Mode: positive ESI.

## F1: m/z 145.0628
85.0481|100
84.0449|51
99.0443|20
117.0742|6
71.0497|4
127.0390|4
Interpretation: Small ions: 99.0443 C5H7O2+, 84.0449 C4H6NO+. Possible markers: 84.0449 (glutamate or glutamine fragment). No formula scored well. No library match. Retention time: 271 s.

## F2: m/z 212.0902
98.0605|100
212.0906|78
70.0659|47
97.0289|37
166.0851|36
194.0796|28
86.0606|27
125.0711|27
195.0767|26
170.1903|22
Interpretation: Neutral losses: H2O to 194.0796, CH2O2 to 166.0851. Small ions: 98.0605 C5H8NO+, 86.0606 C4H8NO+. No formula scored well. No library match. Retention time: 299 s.

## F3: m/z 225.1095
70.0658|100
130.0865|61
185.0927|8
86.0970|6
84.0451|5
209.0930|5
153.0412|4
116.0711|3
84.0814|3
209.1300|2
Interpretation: Small ions: 130.0865 C6H12NO2+. No formula scored well. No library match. Retention time: 220 s.

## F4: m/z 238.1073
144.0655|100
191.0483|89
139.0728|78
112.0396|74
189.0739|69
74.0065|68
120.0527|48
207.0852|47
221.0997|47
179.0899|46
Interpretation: C12H16NO4+; most likely C12H15NO4 as [M+H]+. No structure assigned. Some main peaks are unassigned, so the spectrum may be mixed. Retention time: 233 s.

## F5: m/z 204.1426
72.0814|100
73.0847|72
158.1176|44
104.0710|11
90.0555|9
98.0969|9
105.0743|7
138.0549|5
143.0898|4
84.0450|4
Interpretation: Ion formula probably C9H19N2O3+. What was isolated is the M+1 isotope of that ion. Retention time: 194 s.

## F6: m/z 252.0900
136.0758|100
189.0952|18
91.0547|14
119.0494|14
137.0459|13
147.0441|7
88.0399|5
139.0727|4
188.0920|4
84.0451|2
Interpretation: Ranked ion formulas (unconfirmed): C9H18NO5S+ (score 0.81, explains 69%). If right, neutral C9H17NO5S, [M+H]+. If C9H18NO5S+: fragment formulas: 147.0441 C9H7O2+, 136.0758 C8H10NO+, 119.0494 C8H7O+, 91.0547 C7H7+, 88.0399 C3H6NO2+. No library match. Retention time: 244 s.

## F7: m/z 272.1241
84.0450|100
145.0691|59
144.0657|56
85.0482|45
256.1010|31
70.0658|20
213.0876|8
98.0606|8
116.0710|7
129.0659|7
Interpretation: C11H18N3O5+; most likely C11H17N3O5 as [M+H]+. No structure assigned. Class: Carboxylic acids and derivatives. Retention time: 228 s.
Peak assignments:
  70.0658 C4H8N+
  84.0450 C4H6NO+
  98.0606 C5H8NO+
  116.0710 C5H10NO2+
  129.0659 C5H9N2O2+
  144.0657 C6H10NO3+
  213.0876 C9H13N2O4+

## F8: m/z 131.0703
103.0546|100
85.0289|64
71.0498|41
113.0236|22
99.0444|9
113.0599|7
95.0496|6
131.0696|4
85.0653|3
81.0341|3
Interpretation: C6H11O3+; most likely C6H10O3 as [M+H]+. No structure assigned. Retention time: 234 s.

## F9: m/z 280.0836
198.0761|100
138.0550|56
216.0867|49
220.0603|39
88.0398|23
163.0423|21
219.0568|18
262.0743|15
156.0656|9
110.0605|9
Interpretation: Neutral losses: H2O to 262.0743. Small ions: 156.0656 C7H10NO3+, 138.0550 C7H8NO2+, 110.0605 C6H8NO+, 88.0398 C3H6NO2+. No formula scored well. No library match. Retention time: 278 s.

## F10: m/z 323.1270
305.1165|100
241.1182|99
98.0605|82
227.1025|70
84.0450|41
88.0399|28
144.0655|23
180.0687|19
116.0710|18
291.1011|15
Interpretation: C12H23N2O6S+; most likely C12H22N2O6S as [M+H]+. No structure assigned. Retention time: 209 s.
Peak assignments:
  84.0450 C4H6NO+
  88.0399 C3H6NO2+
  98.0605 C5H8NO+
  116.0710 C5H10NO2+
  144.0655 C6H10NO3+
  180.0687 C6H14NO3S+
  227.1025 C10H15N2O4+
  241.1182 C11H17N2O4+
  291.1011 C11H19N2O5S+
  305.1165 C12H21N2O5S+

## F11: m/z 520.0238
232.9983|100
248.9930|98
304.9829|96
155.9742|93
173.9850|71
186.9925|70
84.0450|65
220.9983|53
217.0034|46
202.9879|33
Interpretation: Small ions: 84.0450 C4H6NO+. Possible markers: 84.0450 (glutamate or glutamine fragment). No formula scored well. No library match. Retention time: 260 s.

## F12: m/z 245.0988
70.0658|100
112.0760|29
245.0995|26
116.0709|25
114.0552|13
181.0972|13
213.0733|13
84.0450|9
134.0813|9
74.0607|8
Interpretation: Neutral losses: CH4O to 213.0733. No formula scored well. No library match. Retention time: 298 s.

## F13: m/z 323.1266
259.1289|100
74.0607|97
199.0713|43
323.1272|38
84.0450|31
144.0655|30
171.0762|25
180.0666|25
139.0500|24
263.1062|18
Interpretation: Neutral losses: C2H4O2 to 263.1062. Small ions: 171.0762 C7H11N2O3+, 144.0655 C6H10NO3+, 139.0500 C6H7N2O2+, 84.0450 C4H6NO+. Possible markers: 84.0450 (glutamate or glutamine fragment). No formula scored well. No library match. Retention time: 287 s.

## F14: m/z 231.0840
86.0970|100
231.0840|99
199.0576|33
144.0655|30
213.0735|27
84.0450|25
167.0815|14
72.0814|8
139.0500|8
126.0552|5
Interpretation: Neutral losses: H2O to 213.0735, CH4O to 199.0576. Small ions: 167.0815 C8H11N2O2+, 84.0450 C4H6NO+, 72.0814 C4H10N+. Possible markers: 84.0450 (glutamate or glutamine fragment). No formula scored well. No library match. Retention time: 288 s.

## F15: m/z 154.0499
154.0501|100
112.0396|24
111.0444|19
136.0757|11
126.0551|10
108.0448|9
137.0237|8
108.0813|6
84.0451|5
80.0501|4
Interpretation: C7H8NO3+; most likely C7H7NO3 as [M+H]+. No structure assigned. Retention time: 220 s.
Peak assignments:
  80.0501 C5H6N+
  84.0451 C4H6NO+
  108.0448 C6H6NO+
  111.0444 C6H7O2+
  112.0396 C5H6NO2+
  126.0551 C6H8NO2+
  137.0237 C7H5O3+
  154.0501 precursor
Candidates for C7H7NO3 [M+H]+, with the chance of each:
  5-Aminosalicylic acid, Nc1ccc(O)c(C(=O)O)c1: 0.12
  3,4-Dihydroxybenzamide, NC(=O)c1ccc(O)c(O)c1: 0.04
  O=CC=C1CN2C(=O)CC2O1: 0.04
  5-acetyl-3H-pyridine-2,6-dione, CC(=O)C1=CCC(=O)NC1=O: 0.03
  other: 0.77

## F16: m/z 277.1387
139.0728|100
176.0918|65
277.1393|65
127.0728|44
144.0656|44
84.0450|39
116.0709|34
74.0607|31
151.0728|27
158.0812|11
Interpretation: Possibly a dimer of the ion at 139.0728. Small ions: 158.0812 C7H12NO3+, 144.0656 C6H10NO3+, 116.0709 C5H10NO2+, 84.0450 C4H6NO+. Possible markers: 84.0450 (glutamate or glutamine fragment). No formula scored well. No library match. Retention time: 252 s.

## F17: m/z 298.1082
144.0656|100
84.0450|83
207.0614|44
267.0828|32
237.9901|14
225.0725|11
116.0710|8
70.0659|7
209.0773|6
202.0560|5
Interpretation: Small ions: 144.0656 C6H10NO3+, 116.0710 C5H10NO2+, 84.0450 C4H6NO+. Possible markers: 84.0450 (glutamate or glutamine fragment). No formula scored well. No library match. Retention time: 253 s.

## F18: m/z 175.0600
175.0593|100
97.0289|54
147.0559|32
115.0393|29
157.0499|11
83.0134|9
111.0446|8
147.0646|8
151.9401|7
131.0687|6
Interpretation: C7H11O5+; most likely C7H10O5 as [M+H]+. No structure assigned. Retention time: 211 s.
Peak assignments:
  83.0134 C4H3O2+
  97.0289 C5H5O2+
  111.0446 C6H7O2+
  115.0393 C5H7O3+
  147.0646 C6H11O4+
  157.0499 C7H9O4+
  175.0593 precursor
Candidates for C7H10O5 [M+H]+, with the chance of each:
  6,7-dihydroxy-3,3a,5,6,7,7a-hexahydrofuro[3,2-b]pyran-2-one, O=C1CC2OCC(O)C(O)C2O1: 0.05
  O=C1CC2OC(CO)C(O)C2O1: 0.05
  (3-hydroxy-5-oxooxolan-2-yl)methyl acetate, CC(=O)OCC1OC(=O)CC1O: 0.03
  other: 0.87

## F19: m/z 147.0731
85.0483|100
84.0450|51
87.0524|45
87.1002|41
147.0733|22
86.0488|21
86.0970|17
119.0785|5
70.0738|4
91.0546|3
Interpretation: Neutral losses: C2H4O2 to 87.0524. Small ions: 86.0970 C5H12N+. Possible markers: 86.0970 (leucine or isoleucine immonium). No formula scored well. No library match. Retention time: 255 s.

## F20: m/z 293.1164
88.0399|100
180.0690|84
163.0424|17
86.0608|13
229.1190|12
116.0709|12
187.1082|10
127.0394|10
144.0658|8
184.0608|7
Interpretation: C11H21N2O5S+; most likely C11H20N2O5S as [M+H]+. No structure assigned. Class: Carboxylic acids and derivatives. Retention time: 320 s.
Peak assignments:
  86.0608 C4H8NO+
  88.0399 C3H6NO2+
  116.0709 C5H10NO2+
  127.0394 C6H7O3+
  144.0658 C6H10NO3+
  163.0424 C6H11O3S+
  180.0690 C6H14NO3S+
  184.0608 C8H10NO4+
  187.1082 C8H15N2O3+
  229.1190 C10H17N2O4+

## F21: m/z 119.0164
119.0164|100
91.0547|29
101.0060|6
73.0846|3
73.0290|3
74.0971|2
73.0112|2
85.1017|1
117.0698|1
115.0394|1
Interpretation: Neutral losses: H2O to 101.0060. Small ions: 73.0290 C3H5O2+. No formula scored well. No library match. Retention time: 198 s.

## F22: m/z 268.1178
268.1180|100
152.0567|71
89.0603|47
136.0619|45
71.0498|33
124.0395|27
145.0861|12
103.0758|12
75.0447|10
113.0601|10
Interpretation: Ion formula probably C13H18NO5+. Retention time: 264 s.
Peak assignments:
  71.0498 C4H7O+
  75.0447 C3H7O2+
  89.0603 C4H9O2+
  103.0758 C5H11O2+
  113.0601 C6H9O2+
  124.0395 C6H6NO2+
  145.0861 C7H13O3+
  268.1180 precursor

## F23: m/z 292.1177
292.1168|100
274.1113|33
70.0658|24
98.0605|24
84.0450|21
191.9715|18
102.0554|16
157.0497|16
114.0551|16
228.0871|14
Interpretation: Ion formula probably C15H18NO5+. Retention time: 187 s.
Peak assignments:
  70.0658 C4H8N+
  84.0450 C4H6NO+
  98.0605 C5H8NO+
  102.0554 C4H8NO2+
  114.0551 C5H8NO2+
  157.0497 C7H9O4+
  228.0871 C10H14NO5+
  292.1168 precursor

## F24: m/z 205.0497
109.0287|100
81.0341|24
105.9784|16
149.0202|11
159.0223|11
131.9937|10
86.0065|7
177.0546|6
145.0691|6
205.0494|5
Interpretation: C11H9O4+; most likely C11H8O4 as [M+H]+. No structure assigned. Retention time: 294 s.
Peak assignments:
  81.0341 C5H5O+
  109.0287 C6H5O2+
  177.0546 C10H9O3+
  205.0494 precursor
Candidates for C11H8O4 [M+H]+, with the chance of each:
  5-[(5-formylfuran-2-yl)methyl]furan-2-carbaldehyde, O=Cc1ccc(Cc2ccc(C=O)o2)o1: 0.14
  3-[(2-formylfuran-3-yl)methyl]furan-2-carbaldehyde, O=Cc1occc1Cc1ccoc1C=O: 0.05
  other: 0.81

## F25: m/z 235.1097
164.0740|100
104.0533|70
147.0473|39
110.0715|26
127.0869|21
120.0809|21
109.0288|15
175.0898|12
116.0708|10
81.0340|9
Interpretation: Neutral losses: C2H4O2 to 175.0898. Small ions: 127.0869 C6H11N2O+, 120.0809 C8H10N+, 116.0708 C5H10NO2+, 109.0288 C6H5O2+, 81.0340 C5H5O+. Possible markers: 120.0809 (phenylalanine immonium). No formula scored well. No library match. Retention time: 316 s.

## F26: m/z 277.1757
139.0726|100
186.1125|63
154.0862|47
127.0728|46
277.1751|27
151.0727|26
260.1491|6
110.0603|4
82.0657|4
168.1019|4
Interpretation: Neutral losses: C3H9NO2 to 186.1125. No formula scored well. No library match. Retention time: 224 s.

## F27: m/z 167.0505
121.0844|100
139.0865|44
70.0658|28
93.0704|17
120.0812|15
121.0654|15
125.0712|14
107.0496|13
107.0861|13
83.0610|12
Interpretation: Small ions: 120.0812 C8H10N+, 93.0704 C7H9+. Possible markers: 120.0812 (phenylalanine immonium). No formula scored well. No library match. Retention time: 258 s.

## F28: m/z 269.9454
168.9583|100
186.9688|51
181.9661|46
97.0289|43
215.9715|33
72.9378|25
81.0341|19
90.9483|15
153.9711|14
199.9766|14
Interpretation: No formula scored well. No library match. Retention time: 294 s.

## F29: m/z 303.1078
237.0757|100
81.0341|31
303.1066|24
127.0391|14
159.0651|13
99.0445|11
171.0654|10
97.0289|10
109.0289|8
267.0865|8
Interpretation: Neutral losses: C5H8O4 to 171.0654. Small ions: 171.0654 C8H11O4+, 127.0391 C6H7O3+, 109.0289 C6H5O2+, 99.0445 C5H7O2+, 97.0289 C5H5O2+. No formula scored well. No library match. Retention time: 254 s.

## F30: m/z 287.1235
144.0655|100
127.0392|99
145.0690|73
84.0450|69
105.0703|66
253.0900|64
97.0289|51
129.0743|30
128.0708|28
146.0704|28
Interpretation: Ion formula probably C12H19N2O6+. Retention time: 271 s.
Peak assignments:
  84.0450 C4H6NO+
  97.0289 C5H5O2+
  105.0703 C8H9+
  127.0392 C6H7O3+
  128.0708 C6H10NO2+
  144.0655 C6H10NO3+

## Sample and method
MS platform: Q Exactive
Study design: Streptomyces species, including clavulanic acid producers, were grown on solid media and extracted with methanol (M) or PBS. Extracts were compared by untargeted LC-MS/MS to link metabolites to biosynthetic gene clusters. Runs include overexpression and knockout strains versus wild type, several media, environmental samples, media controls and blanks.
Extract: methanol
Run type: medium control
Dataset: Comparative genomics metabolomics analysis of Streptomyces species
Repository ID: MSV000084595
